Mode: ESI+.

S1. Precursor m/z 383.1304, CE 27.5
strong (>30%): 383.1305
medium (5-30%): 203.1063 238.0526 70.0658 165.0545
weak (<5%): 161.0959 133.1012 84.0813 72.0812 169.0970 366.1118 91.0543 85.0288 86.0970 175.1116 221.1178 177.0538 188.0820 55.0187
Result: Small ions: 169.0970 C8H13N2O2+, 161.0959 C11H13O+, 133.1012 C10H13+, 91.0543 C7H7+, 86.0970 C5H12N+, 85.0288 C4H5O2+, 84.0813 C5H10N+, 72.0812 C4H10N+. Commonly read as 84.0813 (lysine or pipecolate immonium), though other structures fit.

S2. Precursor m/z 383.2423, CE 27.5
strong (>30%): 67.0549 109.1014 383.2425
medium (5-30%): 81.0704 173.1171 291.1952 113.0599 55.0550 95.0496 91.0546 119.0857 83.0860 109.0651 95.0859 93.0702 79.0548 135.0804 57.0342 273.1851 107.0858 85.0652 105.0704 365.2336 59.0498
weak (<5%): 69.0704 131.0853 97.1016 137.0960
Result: Ion formula probably C21H35O6+. This spectrum alone may not be enough to confirm it. (p = 0.67).

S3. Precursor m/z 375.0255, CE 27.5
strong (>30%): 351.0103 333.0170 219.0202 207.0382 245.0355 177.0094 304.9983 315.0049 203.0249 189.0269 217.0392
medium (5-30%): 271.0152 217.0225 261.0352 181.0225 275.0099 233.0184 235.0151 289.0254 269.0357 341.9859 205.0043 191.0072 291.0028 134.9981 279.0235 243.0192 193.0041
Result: Neutral losses: C2H2O to 333.0170, C2H4O2 to 315.0049, C3H2O3 to 289.0254.

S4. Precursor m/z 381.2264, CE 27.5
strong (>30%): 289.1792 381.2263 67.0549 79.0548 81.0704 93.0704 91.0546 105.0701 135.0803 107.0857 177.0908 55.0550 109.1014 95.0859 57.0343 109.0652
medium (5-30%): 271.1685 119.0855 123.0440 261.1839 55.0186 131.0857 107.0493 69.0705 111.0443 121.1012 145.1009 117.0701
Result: Main product ions: 93.0704 C7H9+, 81.0704 C6H9+, 79.0548 C6H7+, 67.0549 C5H7+. Ion formula probably C21H33O6+. (p = 0.78).

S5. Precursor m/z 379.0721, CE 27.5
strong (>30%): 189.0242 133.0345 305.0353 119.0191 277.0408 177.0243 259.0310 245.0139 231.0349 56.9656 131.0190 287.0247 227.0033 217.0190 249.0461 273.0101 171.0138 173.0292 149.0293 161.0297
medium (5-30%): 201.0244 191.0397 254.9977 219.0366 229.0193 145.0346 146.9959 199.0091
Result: Neutral losses: C6H10O5 to 217.0190, C6H12O6 to 199.0091.

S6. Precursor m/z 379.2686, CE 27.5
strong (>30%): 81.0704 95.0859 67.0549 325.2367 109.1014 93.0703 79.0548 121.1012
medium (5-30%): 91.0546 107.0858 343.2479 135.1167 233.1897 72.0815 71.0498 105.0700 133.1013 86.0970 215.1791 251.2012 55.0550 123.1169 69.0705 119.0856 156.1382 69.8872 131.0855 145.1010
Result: Neutral losses: 2 H2O to 343.2479. Small ions: 121.1012 C9H13+, 109.1014 C8H13+, 107.0858 C8H11+, 95.0859 C7H11+, 93.0703 C7H9+, 91.0546 C7H7+, 81.0704 C6H9+, 79.0548 C6H7+. Commonly read as 91.0546 (benzyl or tropylium), though other structures fit.

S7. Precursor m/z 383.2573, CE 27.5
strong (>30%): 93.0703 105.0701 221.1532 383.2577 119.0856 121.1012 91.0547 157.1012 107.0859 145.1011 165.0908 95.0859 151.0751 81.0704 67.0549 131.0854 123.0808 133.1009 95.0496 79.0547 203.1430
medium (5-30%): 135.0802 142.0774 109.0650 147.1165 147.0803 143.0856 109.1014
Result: Likely formula C25H34O3 ([M+H]+, ion C25H35O3+). (p = 0.74).
Structure candidates for C25H34O3 [M+H]+, most likely first: 5,6-epoxy-3-hydroxy-5,6-dihydro-12'-apo-beta-caroten-12'-al, CC(C=O)=CC=CC=C(C)C=CC=C(C)C=CC12OC1(C)CC(O)CC2(C)C (25%); CC(C=O)=CC=CC=C(C)C=CC=C(C)C=C=C1C(C)(C)CC(O)CC1(C)O (4%); CC(C=CC=C(C)C=CC1=C(C)C(=O)C(O)CC1(C)C)=CC=CC=C(C)CO (in silico) (3%); none of these (68%)

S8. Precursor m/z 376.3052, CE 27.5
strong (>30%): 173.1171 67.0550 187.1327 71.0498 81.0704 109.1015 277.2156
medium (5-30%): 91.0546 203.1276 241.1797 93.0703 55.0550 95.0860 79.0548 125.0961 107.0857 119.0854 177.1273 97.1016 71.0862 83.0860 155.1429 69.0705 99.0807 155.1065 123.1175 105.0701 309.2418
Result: Likely formula C20H38O5 ([M+NH4]+, ion C20H42NO5+). Class: Fatty Acyls. (p = 0.89).

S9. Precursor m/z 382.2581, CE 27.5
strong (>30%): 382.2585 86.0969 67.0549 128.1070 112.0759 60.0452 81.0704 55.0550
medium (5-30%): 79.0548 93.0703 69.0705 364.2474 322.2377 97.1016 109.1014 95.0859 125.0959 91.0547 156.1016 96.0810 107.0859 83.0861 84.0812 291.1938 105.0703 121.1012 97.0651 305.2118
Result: Neutral losses: H2O to 364.2474, C2H4O2 to 322.2377. Small ions: 128.1070 C7H14NO+, 112.0759 C6H10NO+, 109.1014 C8H13+, 97.1016 C7H13+, 93.0703 C7H9+, 86.0969 C5H12N+, 81.0704 C6H9+, 79.0548 C6H7+. Commonly read as 86.0969 (leucine or isoleucine immonium), though other structures fit.

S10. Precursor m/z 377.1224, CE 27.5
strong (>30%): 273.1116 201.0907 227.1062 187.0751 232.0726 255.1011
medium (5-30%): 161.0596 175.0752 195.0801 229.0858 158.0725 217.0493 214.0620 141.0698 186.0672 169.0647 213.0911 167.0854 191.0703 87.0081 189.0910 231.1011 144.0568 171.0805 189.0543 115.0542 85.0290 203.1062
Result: Neutral losses: C6H8O6 to 201.0907. Peaks explained: 273.1116 C16H17O4+, 227.1062 C15H15O2+, 201.0907 C13H13O2+, 187.0751 C12H11O2+. Likely formula C19H20O8 ([M+H]+, ion C19H21O8+). (p = 0.76).

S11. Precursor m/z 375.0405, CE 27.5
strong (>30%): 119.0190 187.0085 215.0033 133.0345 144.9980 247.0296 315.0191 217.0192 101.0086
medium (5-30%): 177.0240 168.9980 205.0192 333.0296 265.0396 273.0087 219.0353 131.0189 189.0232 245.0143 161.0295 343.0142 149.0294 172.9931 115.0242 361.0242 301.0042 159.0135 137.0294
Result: Neutral losses: CH4O to 343.0142.

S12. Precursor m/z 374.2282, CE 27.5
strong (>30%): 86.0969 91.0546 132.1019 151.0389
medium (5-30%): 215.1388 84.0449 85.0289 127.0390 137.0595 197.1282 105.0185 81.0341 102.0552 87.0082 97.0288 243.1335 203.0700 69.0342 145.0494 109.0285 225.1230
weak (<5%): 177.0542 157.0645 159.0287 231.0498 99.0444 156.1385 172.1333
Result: [M+H]+ of C17H31N3O6; a weak lead is Glu-Ile-Leu, CCC(C)C(NC(=O)C(N)CCC(=O)O)C(=O)NC(CC(C)C)C(=O)O or something close to it. (p = 0.50).

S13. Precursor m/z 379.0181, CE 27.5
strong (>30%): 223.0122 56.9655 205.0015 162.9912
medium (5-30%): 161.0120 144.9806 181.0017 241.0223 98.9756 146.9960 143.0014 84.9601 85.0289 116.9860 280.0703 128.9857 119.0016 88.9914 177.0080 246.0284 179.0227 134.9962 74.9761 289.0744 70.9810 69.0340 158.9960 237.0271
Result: Small ions: 85.0289 C4H5O2+, 69.0340 C4H5O+.

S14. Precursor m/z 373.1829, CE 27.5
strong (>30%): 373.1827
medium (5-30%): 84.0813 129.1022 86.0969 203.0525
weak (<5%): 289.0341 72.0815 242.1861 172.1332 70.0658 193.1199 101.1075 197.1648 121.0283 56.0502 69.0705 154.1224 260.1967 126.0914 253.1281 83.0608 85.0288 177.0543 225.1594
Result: Small ions: 172.1332 C9H18NO2+, 129.1022 C6H13N2O+, 86.0969 C5H12N+, 84.0813 C5H10N+. Commonly read as 86.0969 (leucine or isoleucine immonium), 84.0813 (lysine or pipecolate immonium), though other structures fit. Formula candidates: C14H25N6O6+, score 0.08.

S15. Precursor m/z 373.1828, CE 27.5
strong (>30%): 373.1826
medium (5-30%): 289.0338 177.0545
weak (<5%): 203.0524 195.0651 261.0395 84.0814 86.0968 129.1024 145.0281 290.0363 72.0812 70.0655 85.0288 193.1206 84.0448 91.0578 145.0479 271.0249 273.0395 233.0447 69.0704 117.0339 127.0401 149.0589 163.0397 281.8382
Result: Small ions: 129.1024 C6H13N2O+, 86.0968 C5H12N+, 85.0288 C4H5O2+, 84.0814 C5H10N+, 72.0812 C4H10N+, 70.0655 C4H8N+.

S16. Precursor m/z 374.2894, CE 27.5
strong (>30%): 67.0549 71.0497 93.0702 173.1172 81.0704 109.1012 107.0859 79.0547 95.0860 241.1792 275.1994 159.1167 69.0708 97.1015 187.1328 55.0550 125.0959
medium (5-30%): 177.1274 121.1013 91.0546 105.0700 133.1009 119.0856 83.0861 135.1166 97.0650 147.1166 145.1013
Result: Main product ions: 71.0497 C4H7O+, 67.0549 C5H7+. Likely formula C20H36O5 ([M+NH4]+, ion C20H40NO5+). (p = 0.85).

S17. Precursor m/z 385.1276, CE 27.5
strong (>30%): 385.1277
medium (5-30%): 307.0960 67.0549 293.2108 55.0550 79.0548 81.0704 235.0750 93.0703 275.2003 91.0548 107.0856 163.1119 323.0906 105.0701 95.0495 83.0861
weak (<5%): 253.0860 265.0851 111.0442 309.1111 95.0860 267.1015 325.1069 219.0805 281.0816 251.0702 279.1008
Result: Neutral losses: C2H4O2 to 325.1069, C5H8O4 to 253.0860. Fragment formulas: 307.0960 C19H15O4+, 235.0750 C16H11O2+, 81.0704 C6H9+, 79.0548 C6H7+, 67.0549 C5H7+, 55.0550 C4H7+. Ion formula probably C21H21O7+. (p = 0.83).

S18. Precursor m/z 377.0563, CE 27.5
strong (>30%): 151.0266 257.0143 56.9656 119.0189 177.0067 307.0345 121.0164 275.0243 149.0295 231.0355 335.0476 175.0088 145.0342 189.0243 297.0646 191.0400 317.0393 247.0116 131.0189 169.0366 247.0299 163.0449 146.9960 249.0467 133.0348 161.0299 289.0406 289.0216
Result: Neutral losses: C2H2O to 335.0476.

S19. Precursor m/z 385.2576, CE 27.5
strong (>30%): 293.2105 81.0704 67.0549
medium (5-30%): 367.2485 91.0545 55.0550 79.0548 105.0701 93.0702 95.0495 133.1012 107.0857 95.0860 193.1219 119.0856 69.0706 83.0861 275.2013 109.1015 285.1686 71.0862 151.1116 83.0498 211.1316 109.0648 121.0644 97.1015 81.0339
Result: Neutral losses: H2O to 367.2485. Ion formula C21H37O6+; adduct and structure open. (p = 1.00).

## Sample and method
Species named by the depositors: Bombax ceiba
Acquired on: Q Exactive
Title: Reference metabolome of Bombax ceiba, several tissues, redundant spectra removed
